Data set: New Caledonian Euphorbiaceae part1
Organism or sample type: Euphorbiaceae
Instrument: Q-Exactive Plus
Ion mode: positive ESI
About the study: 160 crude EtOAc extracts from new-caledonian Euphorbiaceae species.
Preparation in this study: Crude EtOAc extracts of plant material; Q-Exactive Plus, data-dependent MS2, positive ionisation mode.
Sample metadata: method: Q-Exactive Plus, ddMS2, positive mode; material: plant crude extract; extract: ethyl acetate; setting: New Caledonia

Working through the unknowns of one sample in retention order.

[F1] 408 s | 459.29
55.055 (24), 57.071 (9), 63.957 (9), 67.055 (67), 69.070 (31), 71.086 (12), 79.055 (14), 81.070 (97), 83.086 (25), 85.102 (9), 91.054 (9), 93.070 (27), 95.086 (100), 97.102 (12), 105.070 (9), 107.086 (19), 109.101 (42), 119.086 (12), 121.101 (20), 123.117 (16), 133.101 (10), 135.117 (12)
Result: Low-mass fragments fit 133.101 C10H13+, 119.086 C9H11+, 109.101 C8H13+, 107.086 C8H11+, 105.070 C8H9+, 97.102 C7H13+, 95.086 C7H11+, 93.070 C7H9+, 91.054 C7H7+, 85.102 C6H13+, 83.086 C6H11+, 81.070 C6H9+, 79.055 C6H7+, 71.086 C5H11+, 69.070 C5H9+, 67.055 C5H7+. Formula: undetermined. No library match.

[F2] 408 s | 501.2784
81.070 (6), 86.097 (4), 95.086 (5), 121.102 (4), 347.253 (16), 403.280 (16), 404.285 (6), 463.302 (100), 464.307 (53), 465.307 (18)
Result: Low-mass fragments fit 95.086 C7H11+, 81.070 C6H9+. Formula: undetermined. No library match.

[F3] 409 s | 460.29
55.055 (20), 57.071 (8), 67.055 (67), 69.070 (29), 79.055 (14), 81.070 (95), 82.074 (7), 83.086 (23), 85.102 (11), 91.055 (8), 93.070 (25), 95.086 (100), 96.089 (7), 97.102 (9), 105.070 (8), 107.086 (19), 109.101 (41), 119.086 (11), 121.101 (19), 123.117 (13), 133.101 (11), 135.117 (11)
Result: Low-mass fragments fit 133.101 C10H13+, 119.086 C9H11+, 109.101 C8H13+, 107.086 C8H11+, 105.070 C8H9+, 97.102 C7H13+, 95.086 C7H11+, 93.070 C7H9+, 91.055 C7H7+, 85.102 C6H13+, 83.086 C6H11+, 81.070 C6H9+, 79.055 C6H7+, 69.070 C5H9+, 67.055 C5H7+, 57.071 C4H9+. Formula: undetermined. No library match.

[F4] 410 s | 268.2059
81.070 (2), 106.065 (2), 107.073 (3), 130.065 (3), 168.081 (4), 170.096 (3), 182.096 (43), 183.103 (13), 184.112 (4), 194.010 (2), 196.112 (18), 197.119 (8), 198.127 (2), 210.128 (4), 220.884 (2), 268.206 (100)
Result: Low-mass fragments fit 170.096 C12H12N+, 130.065 C9H8N+. Formula: undetermined. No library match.

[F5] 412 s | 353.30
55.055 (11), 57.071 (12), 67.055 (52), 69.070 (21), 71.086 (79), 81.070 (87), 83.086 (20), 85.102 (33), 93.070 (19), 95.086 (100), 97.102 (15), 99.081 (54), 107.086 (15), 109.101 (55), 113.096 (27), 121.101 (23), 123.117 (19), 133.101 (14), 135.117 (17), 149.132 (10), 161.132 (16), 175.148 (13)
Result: Low-mass fragments fit 149.132 C11H17+, 133.101 C10H13+, 113.096 C7H13O+, 109.101 C8H13+, 107.086 C8H11+, 99.081 C6H11O+, 97.102 C7H13+, 95.086 C7H11+, 93.070 C7H9+, 85.102 C6H13+, 83.086 C6H11+, 81.070 C6H9+, 71.086 C5H11+, 69.070 C5H9+, 67.055 C5H7+, 57.071 C4H9+, 55.055 C4H7+. Formula: undetermined. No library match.

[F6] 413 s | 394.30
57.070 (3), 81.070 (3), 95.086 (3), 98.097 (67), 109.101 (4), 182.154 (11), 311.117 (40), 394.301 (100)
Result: Low-mass fragments fit 109.101 C8H13+, 98.097 C6H12N+, 57.070 C4H9+. Formula: undetermined. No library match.

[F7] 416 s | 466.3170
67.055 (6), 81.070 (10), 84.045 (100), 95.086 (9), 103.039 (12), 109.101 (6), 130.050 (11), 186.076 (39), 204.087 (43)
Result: Low-mass fragments fit 130.050 C5H8NO3+, 109.101 C8H13+, 103.039 C4H7O3+, 95.086 C7H11+, 84.045 C4H6NO+, 81.070 C6H9+, 67.055 C5H7+. Formula: undetermined. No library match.

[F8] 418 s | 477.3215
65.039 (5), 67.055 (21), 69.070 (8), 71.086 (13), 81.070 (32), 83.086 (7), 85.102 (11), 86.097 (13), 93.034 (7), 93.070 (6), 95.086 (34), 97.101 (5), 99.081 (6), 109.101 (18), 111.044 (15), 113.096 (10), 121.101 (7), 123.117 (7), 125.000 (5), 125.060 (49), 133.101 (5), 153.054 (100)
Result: Low-mass fragments fit 133.101 C10H13+, 125.060 C7H9O2+, 113.096 C7H13O+, 111.044 C6H7O2+, 109.101 C8H13+, 99.081 C6H11O+, 97.101 C7H13+, 95.086 C7H11+, 93.070 C7H9+, 93.034 C6H5O+, 86.097 C5H12N+, 85.102 C6H13+, 83.086 C6H11+, 81.070 C6H9+, 71.086 C5H11+, 69.070 C5H9+, 67.055 C5H7+, 65.039 C5H5+. Formula: undetermined. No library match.

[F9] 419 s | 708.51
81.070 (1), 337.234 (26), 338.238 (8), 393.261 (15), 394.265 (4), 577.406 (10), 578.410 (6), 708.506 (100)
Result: Likely formula C39H72O9 ([M+Na]+, ion C39H72NaO9+). What was isolated is the M+1 isotope of that ion.

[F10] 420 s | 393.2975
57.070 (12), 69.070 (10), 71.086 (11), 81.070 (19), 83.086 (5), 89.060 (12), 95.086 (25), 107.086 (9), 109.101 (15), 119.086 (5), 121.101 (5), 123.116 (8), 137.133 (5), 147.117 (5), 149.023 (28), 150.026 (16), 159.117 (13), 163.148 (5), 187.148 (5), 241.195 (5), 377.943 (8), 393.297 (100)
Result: Low-mass fragments fit 163.148 C12H19+, 159.117 C12H15+, 149.023 C8H5O3+, 147.117 C11H15+, 137.133 C10H17+, 119.086 C9H11+, 109.101 C8H13+, 107.086 C8H11+, 95.086 C7H11+, 89.060 C4H9O2+, 83.086 C6H11+, 81.070 C6H9+, 71.086 C5H11+, 69.070 C5H9+, 57.070 C4H9+. Formula: undetermined. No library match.

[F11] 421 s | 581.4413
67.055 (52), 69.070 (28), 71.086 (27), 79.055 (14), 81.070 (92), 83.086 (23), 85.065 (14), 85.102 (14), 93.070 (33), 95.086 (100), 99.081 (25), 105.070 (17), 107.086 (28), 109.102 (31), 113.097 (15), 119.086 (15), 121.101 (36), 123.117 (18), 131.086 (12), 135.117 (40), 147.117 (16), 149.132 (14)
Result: Low-mass fragments fit 147.117 C11H15+, 131.086 C10H11+, 119.086 C9H11+, 113.097 C7H13O+, 109.102 C8H13+, 107.086 C8H11+, 105.070 C8H9+, 99.081 C6H11O+, 95.086 C7H11+, 93.070 C7H9+, 85.102 C6H13+, 85.065 C5H9O+, 83.086 C6H11+, 81.070 C6H9+, 79.055 C6H7+, 71.086 C5H11+, 69.070 C5H9+. Formula: undetermined. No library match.

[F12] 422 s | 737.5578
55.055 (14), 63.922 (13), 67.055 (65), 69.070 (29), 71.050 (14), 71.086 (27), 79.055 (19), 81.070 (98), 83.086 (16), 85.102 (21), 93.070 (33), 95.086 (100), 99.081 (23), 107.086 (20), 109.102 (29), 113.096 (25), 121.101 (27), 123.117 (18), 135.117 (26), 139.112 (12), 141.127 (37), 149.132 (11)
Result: Low-mass fragments fit 149.132 C11H17+, 141.127 C9H17O+, 139.112 C9H15O+, 113.096 C7H13O+, 109.102 C8H13+, 107.086 C8H11+, 99.081 C6H11O+, 95.086 C7H11+, 93.070 C7H9+, 85.102 C6H13+, 83.086 C6H11+, 81.070 C6H9+, 79.055 C6H7+, 71.086 C5H11+, 71.050 C4H7O+, 69.070 C5H9+, 67.055 C5H7+. Formula: undetermined. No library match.

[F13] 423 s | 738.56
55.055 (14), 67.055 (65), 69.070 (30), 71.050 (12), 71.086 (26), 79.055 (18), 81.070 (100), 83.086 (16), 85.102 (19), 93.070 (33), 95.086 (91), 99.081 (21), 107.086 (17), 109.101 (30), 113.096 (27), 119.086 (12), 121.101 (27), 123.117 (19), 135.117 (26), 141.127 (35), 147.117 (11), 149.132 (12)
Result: Low-mass fragments fit 149.132 C11H17+, 147.117 C11H15+, 141.127 C9H17O+, 119.086 C9H11+, 113.096 C7H13O+, 109.101 C8H13+, 107.086 C8H11+, 99.081 C6H11O+, 95.086 C7H11+, 93.070 C7H9+, 85.102 C6H13+, 83.086 C6H11+, 81.070 C6H9+, 79.055 C6H7+, 71.086 C5H11+, 71.050 C4H7O+, 69.070 C5H9+, 67.055 C5H7+. Formula: undetermined. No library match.

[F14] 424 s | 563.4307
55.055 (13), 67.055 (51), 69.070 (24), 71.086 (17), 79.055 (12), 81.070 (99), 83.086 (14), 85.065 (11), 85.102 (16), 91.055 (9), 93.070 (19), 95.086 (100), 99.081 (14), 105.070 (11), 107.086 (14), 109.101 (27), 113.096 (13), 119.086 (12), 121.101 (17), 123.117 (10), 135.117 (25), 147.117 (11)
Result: Low-mass fragments fit 147.117 C11H15+, 119.086 C9H11+, 113.096 C7H13O+, 109.101 C8H13+, 107.086 C8H11+, 105.070 C8H9+, 99.081 C6H11O+, 95.086 C7H11+, 93.070 C7H9+, 91.055 C7H7+, 85.102 C6H13+, 85.065 C5H9O+, 83.086 C6H11+, 81.070 C6H9+, 79.055 C6H7+, 71.086 C5H11+, 69.070 C5H9+, 67.055 C5H7+. Formula: undetermined. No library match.

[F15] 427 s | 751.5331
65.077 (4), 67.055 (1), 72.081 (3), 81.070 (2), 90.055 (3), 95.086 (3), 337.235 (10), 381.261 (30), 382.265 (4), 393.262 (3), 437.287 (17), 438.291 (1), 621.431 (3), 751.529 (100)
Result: Low-mass fragments fit 95.086 C7H11+, 90.055 C3H8NO2+, 81.070 C6H9+, 72.081 C4H10N+. Formula: undetermined. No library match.
